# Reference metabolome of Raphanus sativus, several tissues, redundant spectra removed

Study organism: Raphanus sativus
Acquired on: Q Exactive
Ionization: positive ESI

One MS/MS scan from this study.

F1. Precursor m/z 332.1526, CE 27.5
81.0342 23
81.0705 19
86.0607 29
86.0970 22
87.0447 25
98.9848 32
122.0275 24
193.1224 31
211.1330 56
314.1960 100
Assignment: Low-mass fragments fit 87.0447 C4H7O2+, 86.0970 C5H12N+, 86.0607 C4H8NO+, 81.0705 C6H9+. Possible markers: 86.0970 (leucine or isoleucine immonium).
